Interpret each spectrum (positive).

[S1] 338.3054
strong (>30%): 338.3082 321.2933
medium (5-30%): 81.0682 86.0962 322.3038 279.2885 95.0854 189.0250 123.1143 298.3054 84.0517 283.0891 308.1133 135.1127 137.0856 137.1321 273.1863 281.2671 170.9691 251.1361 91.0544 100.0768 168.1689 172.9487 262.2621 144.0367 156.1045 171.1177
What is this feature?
Low-mass fragments fit 137.1321 C10H17+, 95.0854 C7H11+, 91.0544 C7H7+, 86.0962 C5H12N+. No formula scored well. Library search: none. RT 4.4 min.

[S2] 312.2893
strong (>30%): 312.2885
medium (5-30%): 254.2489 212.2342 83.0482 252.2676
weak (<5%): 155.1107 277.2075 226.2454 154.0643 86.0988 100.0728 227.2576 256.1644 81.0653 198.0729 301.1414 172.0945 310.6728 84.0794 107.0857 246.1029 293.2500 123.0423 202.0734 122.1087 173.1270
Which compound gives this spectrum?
C19H38NO2+; most likely C19H37NO2 as [M+H]+. No structure assigned. RT 4.1 min.

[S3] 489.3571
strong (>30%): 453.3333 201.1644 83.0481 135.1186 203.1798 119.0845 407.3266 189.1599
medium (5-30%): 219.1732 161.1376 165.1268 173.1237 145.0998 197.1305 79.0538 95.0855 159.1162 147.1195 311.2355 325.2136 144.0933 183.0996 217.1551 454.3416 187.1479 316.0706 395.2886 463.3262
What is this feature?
C30H49O5+; most likely C30H48O5 as [M+H]+. No structure assigned. (p = 0.85). RT 4.3 min.
Chance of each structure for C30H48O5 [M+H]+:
  Asiatic Acid, CC1CCC2(C(=O)O)CCC3(C)C(=CCC4C5(C)CC(O)C(O)C(C)(CO)C5CCC43C)C2C1C (0.46)
  euscaphic acid, CC1CCC2(C(=O)O)CCC3(C)C(=CCC4C5(C)CC(O)C(O)C(C)(C)C5CCC43C)C2C1(C)O (0.08)
  bayogenin, CC1(C)CCC2(C(=O)O)CCC3(C)C(=CCC4C5(C)CC(O)C(O)C(C)(CO)C5CCC43C)C2C1 (0.04)
  Caulophyllogenin, CC1(C)CCC2(C(=O)O)C(O)CC3(C)C(=CCC4C5(C)CCC(O)C(C)(CO)C5CCC43C)C2C1 (0.04)
  not listed (0.38)
Fragment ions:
  79.0538 C6H7+
  83.0481 C5H7O+
  95.0855 C7H11+
  119.0845 C9H11+
  144.0933 C11H12+•
  145.0998 C11H13+
  159.1162 C12H15+
  165.1268 C11H17O+
  187.1479 C14H19+
  201.1644 C15H21+
  203.1798 C15H23+
  219.1732 C15H23O+
  311.2355 C22H31O+
  453.3333 C30H45O3+
  454.3416 C30H46O3+•

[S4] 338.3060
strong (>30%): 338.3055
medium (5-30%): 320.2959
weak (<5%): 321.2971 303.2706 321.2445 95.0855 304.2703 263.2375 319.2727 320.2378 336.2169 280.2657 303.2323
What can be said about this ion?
Ion formula C21H40NO2+; adduct and structure open. This scan alone may not settle the call. (p = 0.95). RT 4.7 min.
Fragment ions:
  95.0855 C7H11+
  263.2375 C18H31O+
  320.2959 C21H38NO+
  338.3055 C21H40NO2+ (precursor)

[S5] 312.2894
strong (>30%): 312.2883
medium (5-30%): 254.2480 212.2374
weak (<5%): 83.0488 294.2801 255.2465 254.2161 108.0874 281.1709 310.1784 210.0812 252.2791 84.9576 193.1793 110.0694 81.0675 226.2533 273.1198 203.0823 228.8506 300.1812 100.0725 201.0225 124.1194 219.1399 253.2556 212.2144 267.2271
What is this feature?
C19H38NO2+; most likely C19H37NO2 as [M+H]+. No structure assigned. (p = 0.81). RT 4.1 min.
Fragment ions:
  83.0488 C5H7O+
  212.2374 C14H30N+
  226.2533 C15H32N+
  254.2480 C16H32NO+
  294.2801 C19H36NO+
  312.2883 C19H38NO2+ (precursor)

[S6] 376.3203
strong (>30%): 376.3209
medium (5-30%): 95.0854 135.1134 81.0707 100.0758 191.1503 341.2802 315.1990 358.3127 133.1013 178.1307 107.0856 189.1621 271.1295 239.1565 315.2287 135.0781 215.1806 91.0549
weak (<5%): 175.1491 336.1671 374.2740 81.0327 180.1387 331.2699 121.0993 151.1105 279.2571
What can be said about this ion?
Ion formula C24H42NO2+; adduct and structure open. RT 4.4 min.

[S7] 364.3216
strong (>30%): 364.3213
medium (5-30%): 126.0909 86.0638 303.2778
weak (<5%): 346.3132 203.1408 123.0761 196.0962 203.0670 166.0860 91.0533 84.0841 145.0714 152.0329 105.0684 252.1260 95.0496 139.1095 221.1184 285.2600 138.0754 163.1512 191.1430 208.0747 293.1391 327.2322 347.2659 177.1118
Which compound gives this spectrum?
Tentative composition C23H42NO2+. RT 4.7 min.

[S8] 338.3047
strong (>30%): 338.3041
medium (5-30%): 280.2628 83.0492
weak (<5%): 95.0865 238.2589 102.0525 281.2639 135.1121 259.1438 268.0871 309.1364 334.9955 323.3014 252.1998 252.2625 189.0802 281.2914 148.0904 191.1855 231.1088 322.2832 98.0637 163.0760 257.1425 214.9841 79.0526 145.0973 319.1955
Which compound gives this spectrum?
Tentative composition C21H40NO2+. RT 4.4 min.

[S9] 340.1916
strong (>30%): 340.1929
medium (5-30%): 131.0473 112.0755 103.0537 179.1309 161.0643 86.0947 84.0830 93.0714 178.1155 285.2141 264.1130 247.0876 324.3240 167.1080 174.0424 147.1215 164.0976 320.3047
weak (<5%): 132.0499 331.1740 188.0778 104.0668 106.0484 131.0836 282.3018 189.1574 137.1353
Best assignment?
Low-mass fragments fit 103.0537 C8H7+. No formula scored well. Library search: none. RT 4.8 min.

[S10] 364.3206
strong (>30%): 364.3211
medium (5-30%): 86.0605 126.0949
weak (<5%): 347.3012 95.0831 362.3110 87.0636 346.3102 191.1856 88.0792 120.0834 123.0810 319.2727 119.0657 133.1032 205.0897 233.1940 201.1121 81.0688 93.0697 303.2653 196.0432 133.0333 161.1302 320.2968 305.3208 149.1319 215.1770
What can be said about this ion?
Ion formula C23H42NO2+; adduct and structure open. RT 4.6 min.

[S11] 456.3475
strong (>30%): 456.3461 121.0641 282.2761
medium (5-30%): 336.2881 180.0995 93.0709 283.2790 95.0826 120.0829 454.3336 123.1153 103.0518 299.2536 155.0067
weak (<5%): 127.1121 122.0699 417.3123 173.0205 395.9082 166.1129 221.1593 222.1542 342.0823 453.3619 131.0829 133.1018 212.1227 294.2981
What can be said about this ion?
Tentative composition C29H46NO3+. RT 4.4 min.

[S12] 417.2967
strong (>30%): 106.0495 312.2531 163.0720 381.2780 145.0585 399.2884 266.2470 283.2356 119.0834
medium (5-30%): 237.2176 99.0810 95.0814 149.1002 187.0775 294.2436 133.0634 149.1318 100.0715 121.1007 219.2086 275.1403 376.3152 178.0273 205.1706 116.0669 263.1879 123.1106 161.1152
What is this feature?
Ion formula C21H41N2O6+; adduct and structure open. This scan alone may not settle the call. RT 4.4 min.

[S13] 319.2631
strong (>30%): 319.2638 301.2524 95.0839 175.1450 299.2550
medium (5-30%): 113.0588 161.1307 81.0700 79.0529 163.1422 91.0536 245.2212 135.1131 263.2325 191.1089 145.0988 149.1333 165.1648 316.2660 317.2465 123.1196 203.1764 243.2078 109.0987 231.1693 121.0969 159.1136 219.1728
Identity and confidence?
Ion formula C21H35O2+; adduct and structure open. RT 4.3 min.

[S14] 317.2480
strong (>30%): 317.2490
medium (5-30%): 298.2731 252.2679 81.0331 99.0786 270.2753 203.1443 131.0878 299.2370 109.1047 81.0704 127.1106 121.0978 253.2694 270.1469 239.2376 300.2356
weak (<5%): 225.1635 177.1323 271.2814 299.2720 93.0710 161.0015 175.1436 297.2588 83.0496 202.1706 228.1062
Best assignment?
Tentative composition C21H33O2+. RT 4.5 min.

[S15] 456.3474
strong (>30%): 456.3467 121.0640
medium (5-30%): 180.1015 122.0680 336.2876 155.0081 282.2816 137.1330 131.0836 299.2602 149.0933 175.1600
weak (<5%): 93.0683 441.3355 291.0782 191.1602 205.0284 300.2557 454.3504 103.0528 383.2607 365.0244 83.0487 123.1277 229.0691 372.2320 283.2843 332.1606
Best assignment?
Tentative composition C29H46NO3+. (p = 0.59). RT 4.4 min.
Fragment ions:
  83.0487 C5H7O+
  121.0640 C8H9O+
  137.1330 C10H17+
  180.1015 C10H14NO2+
  336.2876 C21H38NO2+
  456.3467 C29H46NO3+ (precursor)

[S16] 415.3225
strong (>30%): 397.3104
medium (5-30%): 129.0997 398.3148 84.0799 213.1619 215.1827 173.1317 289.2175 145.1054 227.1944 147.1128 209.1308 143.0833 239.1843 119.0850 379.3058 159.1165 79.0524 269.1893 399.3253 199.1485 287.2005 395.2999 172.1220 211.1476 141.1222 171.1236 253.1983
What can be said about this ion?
Precursor loses H2O to 397.3104. Low-mass fragments fit 173.1317 C13H17+, 159.1165 C12H15+, 119.0850 C9H11+, 84.0799 C5H10N+. No formula scored well. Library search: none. RT 4.3 min.

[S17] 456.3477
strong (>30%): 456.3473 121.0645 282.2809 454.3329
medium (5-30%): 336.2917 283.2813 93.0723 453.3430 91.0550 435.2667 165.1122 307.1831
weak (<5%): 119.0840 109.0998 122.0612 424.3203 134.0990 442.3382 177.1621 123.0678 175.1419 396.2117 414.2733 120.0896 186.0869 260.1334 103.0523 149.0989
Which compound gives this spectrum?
Tentative composition C29H46NO3+. This scan alone may not settle the call. RT 4.4 min.

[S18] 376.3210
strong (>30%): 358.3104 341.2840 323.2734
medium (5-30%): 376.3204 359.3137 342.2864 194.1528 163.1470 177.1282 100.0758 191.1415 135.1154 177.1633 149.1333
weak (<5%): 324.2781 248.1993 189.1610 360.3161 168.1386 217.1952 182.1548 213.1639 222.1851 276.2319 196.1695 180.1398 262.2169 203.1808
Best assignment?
Tentatively CC(CCC(N)=O)C1CCC2C3CCC4CC(O)CCC4(C)C3CCC12C or a related isomer (C24H41NO2, [M+H]+). (p = 0.52). RT 4.5 min.
Chance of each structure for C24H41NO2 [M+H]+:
  CC(CCC(N)=O)C1CCC2C3CCC4CC(O)CCC4(C)C3CCC12C (0.36)
  CC(CCC(N)=O)C1CCC2C3C(O)CC4CCCCC4(C)C3CCC12C (0.17)
  not listed (0.47)
Fragment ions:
  100.0758 C5H10NO+
  135.1154 C10H15+
  149.1333 C11H17+
  163.1470 C12H19+
  177.1282 C12H17O+
  177.1633 C13H21+
  191.1415 C13H19O+
  194.1528 C12H20NO+
  248.1993 C16H26NO+
  323.2734 C24H35+
  341.2840 C24H37O+
  358.3104 C24H40NO+
  376.3204 C24H42NO2+ (precursor)

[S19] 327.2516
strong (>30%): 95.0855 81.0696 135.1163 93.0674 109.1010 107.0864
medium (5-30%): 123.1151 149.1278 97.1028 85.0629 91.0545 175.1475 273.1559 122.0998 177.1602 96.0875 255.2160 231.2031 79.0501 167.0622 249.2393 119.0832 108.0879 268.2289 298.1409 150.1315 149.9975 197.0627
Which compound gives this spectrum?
Ion formula C19H35O4+; adduct and structure open. This scan alone may not settle the call. (p = 0.95). RT 4.6 min.
Fragment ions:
  81.0696 C6H9+
  91.0545 C7H7+
  95.0855 C7H11+
  107.0864 C8H11+
  109.1010 C8H13+
  135.1163 C10H15+
  175.1475 C13H19+

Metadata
Organism or sample type: Homo sapiens
Mass spectrometer: maXis
Material: feces
Clinical group: healthy
Method: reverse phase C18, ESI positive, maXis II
Extract: methanol-water (1:1)
Title: twin study
